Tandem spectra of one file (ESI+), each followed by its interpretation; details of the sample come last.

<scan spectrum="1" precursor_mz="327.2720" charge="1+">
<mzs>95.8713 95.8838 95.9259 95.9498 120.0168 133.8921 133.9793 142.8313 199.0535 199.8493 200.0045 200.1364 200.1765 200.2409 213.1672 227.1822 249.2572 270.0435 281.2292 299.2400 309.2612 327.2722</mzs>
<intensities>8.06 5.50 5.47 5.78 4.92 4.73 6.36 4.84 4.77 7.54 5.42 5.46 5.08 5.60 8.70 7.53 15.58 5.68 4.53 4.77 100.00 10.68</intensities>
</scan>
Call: Mass differences fit H2O to 309.2612. Ranked ion formulas (unconfirmed): C20H39OS+ 0.09. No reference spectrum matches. Elutes at 11.8 min.

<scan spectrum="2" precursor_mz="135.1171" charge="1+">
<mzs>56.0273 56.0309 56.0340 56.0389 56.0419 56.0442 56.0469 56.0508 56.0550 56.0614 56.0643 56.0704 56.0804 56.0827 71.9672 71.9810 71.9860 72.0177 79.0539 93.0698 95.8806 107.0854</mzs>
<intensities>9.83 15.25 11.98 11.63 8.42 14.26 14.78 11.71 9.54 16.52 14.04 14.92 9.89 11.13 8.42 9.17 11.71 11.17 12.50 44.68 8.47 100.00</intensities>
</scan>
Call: Ion formula probably C10H15+. Confidence 0.62. Elutes at 9.6 min.
Peak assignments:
  107.0854 = C8H11+
  93.0698 = C7H9+
  79.0539 = C6H7+

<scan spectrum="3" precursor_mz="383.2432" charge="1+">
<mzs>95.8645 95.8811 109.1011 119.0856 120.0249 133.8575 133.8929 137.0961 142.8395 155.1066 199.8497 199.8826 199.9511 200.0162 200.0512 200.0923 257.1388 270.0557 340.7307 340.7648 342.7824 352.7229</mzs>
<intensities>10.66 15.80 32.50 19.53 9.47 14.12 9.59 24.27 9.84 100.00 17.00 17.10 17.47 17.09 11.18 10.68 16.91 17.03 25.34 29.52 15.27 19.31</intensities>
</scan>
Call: Ranked ion formulas (unconfirmed): C21H35O6+ 0.09. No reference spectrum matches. Elutes at 9.7 min.

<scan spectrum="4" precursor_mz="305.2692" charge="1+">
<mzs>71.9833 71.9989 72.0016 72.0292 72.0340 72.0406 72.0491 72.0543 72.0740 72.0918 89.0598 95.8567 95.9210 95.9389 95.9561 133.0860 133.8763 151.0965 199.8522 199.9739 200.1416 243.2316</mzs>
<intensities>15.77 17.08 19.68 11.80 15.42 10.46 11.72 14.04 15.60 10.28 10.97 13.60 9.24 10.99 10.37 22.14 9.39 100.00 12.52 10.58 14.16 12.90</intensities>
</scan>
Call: The ion is C17H37O4+. This scan alone may not settle the call. Elutes at 11.3 min.

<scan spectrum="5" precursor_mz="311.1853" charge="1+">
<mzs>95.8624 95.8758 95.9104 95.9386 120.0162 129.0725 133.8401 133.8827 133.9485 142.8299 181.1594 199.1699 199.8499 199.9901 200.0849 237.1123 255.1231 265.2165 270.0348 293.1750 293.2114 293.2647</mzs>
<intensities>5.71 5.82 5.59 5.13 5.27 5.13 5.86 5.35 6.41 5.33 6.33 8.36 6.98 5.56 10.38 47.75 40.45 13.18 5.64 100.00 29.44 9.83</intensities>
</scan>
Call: Ion formula probably C17H27O5+. Confidence 0.61. Elutes at 10.2 min.
Peak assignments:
  293.1750 = C17H25O4+
  255.1231 = C13H19O5+
  237.1123 = C13H17O4+

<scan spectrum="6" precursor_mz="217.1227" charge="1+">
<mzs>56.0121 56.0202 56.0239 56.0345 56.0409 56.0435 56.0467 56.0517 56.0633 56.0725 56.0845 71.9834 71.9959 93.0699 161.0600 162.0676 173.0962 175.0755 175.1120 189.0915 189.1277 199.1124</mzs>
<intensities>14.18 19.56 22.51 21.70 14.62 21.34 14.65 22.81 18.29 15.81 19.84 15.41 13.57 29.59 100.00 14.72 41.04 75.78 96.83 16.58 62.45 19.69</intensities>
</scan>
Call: Ion formula probably C14H17O2+. Confidence 0.64. Elutes at 9.9 min.
Peak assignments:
  189.1277 = C13H17O+
  189.0915 = C12H13O2+
  175.1120 = C12H15O+
  175.0755 = C11H11O2+
  173.0962 = C12H13O+
  162.0676 = C10H10O2+•
  161.0600 = C10H9O2+
  93.0699 = C7H9+

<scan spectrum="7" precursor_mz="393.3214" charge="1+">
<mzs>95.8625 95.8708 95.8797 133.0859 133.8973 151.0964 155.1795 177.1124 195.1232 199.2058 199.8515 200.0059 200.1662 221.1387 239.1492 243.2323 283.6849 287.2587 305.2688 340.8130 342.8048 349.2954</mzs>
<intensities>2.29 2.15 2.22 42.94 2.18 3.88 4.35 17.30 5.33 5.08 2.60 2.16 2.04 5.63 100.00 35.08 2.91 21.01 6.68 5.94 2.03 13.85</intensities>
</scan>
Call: Likely formula C21H44O6 ([M+H]+, ion C21H45O6+). This scan alone may not settle the call. Confidence 0.72. Elutes at 11.3 min.
Ranked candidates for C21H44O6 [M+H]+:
  2-[2-[2-[2-(2-undecoxyethoxy)ethoxy]ethoxy]ethoxy]ethanol, CCCCCCCCCCCOCCOCCOCCOCCOCCO 0.15
  CCCC(CCCCC(C)C)OCCOCCOCCOCCOCCO 0.04
  CCCCCCCC(C)CCOCCOCCOCCOCCOCCO 0.04
  CCCCCCCCCC(C)OCCOCCOCCOCCOCCO 0.03
  CCCCCCCCC(CC)OCCOCCOCCOCCOCCO 0.03
  something else 0.71
Peak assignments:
  305.2688 = C17H37O4+
  239.1492 = C10H23O6+
  199.2058 = C13H27O+
  195.1232 = C8H19O5+
  155.1795 = C11H23+

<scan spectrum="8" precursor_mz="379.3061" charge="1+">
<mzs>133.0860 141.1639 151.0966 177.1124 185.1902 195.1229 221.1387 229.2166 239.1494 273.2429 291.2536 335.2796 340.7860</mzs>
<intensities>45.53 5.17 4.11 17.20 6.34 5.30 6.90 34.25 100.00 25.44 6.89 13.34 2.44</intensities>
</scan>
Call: The ion is C20H43O6+. Elutes at 10.7 min.

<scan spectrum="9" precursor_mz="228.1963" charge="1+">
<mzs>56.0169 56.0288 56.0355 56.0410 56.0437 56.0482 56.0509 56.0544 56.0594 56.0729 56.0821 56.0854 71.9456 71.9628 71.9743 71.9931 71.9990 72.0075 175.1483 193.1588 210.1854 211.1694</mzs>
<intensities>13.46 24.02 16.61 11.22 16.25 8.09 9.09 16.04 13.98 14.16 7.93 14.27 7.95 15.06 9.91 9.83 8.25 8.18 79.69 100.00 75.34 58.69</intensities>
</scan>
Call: Ion formula probably C13H26NO2+. Confidence 0.60. Elutes at 9.1 min.
Peak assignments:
  211.1694 = C13H23O2+
  210.1854 = C13H24NO+
  193.1588 = C13H21O+
  175.1483 = C13H19+
  72.0075 = C2H2NO2+

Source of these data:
MS platform: LTQ Orbitrap
Study design: Postprandial urine metabolomics in a randomized, single-blinded, two-arm trial of bilberry (Vaccinium myrtillus) and blueberry (Vaccinium corymbosum) supplements. Urine was collected at baseline and several times after intake to follow metabolite kinetics. The data were used to test feature-based molecular networking with nutrition-specific spectral libraries.
Sample: method: positive ionization, DDA, LTQ Orbitrap; run type: blank
Project: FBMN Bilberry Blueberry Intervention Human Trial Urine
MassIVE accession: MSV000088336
